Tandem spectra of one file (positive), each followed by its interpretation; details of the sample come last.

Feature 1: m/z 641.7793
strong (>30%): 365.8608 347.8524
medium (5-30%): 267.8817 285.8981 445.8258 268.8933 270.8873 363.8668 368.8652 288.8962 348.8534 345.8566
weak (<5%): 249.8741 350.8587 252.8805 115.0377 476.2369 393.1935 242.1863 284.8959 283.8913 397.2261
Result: Likely inorganic or metal-containing ion. RT = 4.4 min

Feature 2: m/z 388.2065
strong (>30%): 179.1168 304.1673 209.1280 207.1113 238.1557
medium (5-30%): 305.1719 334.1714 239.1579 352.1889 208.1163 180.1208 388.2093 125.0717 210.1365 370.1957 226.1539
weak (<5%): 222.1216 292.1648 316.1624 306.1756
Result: Neutral losses: 3 H2O to 334.1714. Formula candidates: C17H30N3O7+ (96% of fragment height). RT = 4.9 min

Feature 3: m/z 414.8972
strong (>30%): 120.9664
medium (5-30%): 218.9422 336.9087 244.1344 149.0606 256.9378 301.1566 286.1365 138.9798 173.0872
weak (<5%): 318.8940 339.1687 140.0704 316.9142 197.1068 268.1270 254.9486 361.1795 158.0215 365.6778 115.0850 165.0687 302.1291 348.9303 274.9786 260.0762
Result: Likely inorganic or metal-containing ion. A better scan would help confirm this. RT = 5.0 min

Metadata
Organism listed for the study: Colostethus panamansis
Mass spectrometer: maXis
Study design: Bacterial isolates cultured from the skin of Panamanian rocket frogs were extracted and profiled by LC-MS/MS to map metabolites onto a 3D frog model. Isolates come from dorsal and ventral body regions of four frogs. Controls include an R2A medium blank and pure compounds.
Medium: R2A broth
Setting: dorsal skin
Extract: ethyl acetate
Project: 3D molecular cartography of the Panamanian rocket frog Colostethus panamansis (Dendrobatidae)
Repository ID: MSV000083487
